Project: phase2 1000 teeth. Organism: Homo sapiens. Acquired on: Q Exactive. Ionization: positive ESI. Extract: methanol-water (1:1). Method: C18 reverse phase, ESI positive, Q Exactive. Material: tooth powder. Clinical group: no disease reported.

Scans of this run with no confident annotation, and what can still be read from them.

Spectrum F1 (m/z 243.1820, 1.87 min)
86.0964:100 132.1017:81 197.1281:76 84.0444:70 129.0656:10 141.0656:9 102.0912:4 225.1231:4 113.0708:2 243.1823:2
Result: Low-mass fragments fit 141.0656 C6H9N2O2+, 132.1017 C6H14NO2+, 129.0656 C5H9N2O2+, 86.0964 C5H12N+, 84.0444 C4H6NO+. Commonly read as 86.0964 (leucine or isoleucine immonium), 84.0444 (glutamate or glutamine fragment), though other structures fit. Candidate ion formulas, none certain: C11H23N4O2+ (score 0.19, explains 96%).

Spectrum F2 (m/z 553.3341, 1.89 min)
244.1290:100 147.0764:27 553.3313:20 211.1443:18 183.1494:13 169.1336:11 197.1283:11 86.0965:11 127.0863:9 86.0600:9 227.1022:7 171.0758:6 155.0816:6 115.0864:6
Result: Tentatively CC(C)CC(N)C(=O)N1CCCC1C(=O)NC(C(=O)N1CCCC1C(=O)NC(CCC(N)=O)C(=O)O)C(C)C or a related isomer (C26H44N6O7, [M+H]+). Confidence 0.52.
Ranked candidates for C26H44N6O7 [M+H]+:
CC(C)CC(N)C(=O)N1CCCC1C(=O)NC(C(=O)N1CCCC1C(=O)NC(CCC(N)=O)C(=O)O)C(C)C, p=26%
CCC(C)C(N)C(=O)N1CCCC1C(=O)NC(C(=O)N1CCCC1C(=O)NC(CCC(N)=O)C(=O)O)C(C)C (in silico), p=4%
other, p=70%
Annotated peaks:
553.3313 precursor
244.1290 C10H18N3O4+
227.1022 C10H15N2O4+
211.1443 C11H19N2O2+
197.1283 C10H17N2O2+
183.1494 C10H19N2O+
171.0758 C7H11N2O3+
169.1336 C9H17N2O+
155.0816 C7H11N2O2+
147.0764 C5H11N2O3+
127.0863 C6H11N2O+
115.0864 C5H11N2O+
86.0965 C5H12N+
86.0600 C4H8NO+

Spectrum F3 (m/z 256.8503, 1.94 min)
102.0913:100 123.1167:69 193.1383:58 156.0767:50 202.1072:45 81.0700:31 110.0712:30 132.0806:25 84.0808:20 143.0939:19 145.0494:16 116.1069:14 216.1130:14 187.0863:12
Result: Unassigned.

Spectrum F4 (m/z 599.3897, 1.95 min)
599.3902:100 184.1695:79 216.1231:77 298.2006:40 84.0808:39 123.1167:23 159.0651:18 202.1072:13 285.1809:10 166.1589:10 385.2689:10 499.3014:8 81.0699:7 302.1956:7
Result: Best ion formula, uncertain: C31H55N2O9+. Confidence 0.67.
Annotated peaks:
599.3902 precursor
499.3014 C25H43N2O8+
385.2689 C20H37N2O5+
302.1956 C15H28NO5+
298.2006 C16H28NO4+
285.1809 C14H25N2O4+
216.1231 C10H18NO4+
202.1072 C9H16NO4+
184.1695 C11H22NO+
166.1589 C11H20N+
159.0651 C7H11O4+
123.1167 C9H15+
84.0808 C5H10N+
81.0699 C6H9+

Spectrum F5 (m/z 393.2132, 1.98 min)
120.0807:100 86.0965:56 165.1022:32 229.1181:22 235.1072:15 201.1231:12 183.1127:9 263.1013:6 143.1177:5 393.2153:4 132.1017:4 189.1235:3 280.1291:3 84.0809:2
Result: Tentatively CC(C)CC(N)C(=O)NC(CC(=O)O)C(=O)NC(Cc1ccccc1)C(N)=O or a related isomer (C19H28N4O5, [M+H]+). Likely class: Polypeptides. Confidence 0.53.
Ranked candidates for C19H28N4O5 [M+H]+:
CC(C)CC(N)C(=O)NC(CC(=O)O)C(=O)NC(Cc1ccccc1)C(N)=O, p=24%
CCC(C)C(N)C(=O)NC(CC(=O)O)C(=O)NC(Cc1ccccc1)C(N)=O (in silico), p=5%
other, p=71%
Annotated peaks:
393.2153 precursor
263.1013 C13H15N2O4+
235.1072 C12H15N2O3+
229.1181 C10H17N2O4+
201.1231 C9H17N2O3+
183.1127 C9H15N2O2+
165.1022 C9H13N2O+
143.1177 C7H15N2O+
120.0807 C8H10N+
86.0965 C5H12N+

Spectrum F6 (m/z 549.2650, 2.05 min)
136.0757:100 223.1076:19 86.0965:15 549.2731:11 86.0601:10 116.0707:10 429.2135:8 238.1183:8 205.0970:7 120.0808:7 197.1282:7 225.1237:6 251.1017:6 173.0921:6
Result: Best ion formula, uncertain: C25H37N6O8+. Confidence 0.56.
Annotated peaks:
429.2135 C22H29N4O5+
251.1017 C12H15N2O4+
238.1183 C11H16N3O3+
225.1237 C11H17N2O3+
223.1076 C11H15N2O3+
205.0970 C11H13N2O2+
197.1282 C10H17N2O2+
173.0921 C7H13N2O3+
136.0757 C8H10NO+
120.0808 C8H10N+
116.0707 C5H10NO2+
86.0965 C5H12N+
86.0601 C4H8NO+

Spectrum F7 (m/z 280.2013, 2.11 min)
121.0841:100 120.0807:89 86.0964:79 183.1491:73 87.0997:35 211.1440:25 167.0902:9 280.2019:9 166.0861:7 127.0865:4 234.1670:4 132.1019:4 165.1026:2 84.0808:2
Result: Best ion formula, uncertain: C15H26N3O2+. This ion alone may not settle the call. Confidence 0.66.
Annotated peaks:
280.2019 precursor
211.1440 C11H19N2O2+
183.1491 C10H19N2O+
166.0861 C9H12NO2+
127.0865 C6H11N2O+
120.0807 C8H10N+
86.0964 C5H12N+

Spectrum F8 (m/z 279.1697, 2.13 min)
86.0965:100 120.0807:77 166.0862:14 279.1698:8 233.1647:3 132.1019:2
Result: Tentatively H-Leu-Phe-OH, CC(C)CC(N)C(=O)NC(Cc1ccccc1)C(=O)O or a related isomer (C15H22N2O3, [M+H]+). Likely class: Carboxylic acids and derivatives. Confidence 0.53.
Ranked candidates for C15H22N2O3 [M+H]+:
H-Leu-Phe-OH, CC(C)CC(N)C(=O)NC(Cc1ccccc1)C(=O)O, p=53%
H-Ile-Phe, CCC(C)C(N)C(=O)NC(Cc1ccccc1)C(=O)O, p=6%
other, p=41%
Annotated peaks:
279.1698 precursor
166.0862 C9H12NO2+
120.0807 C8H10N+
86.0965 C5H12N+
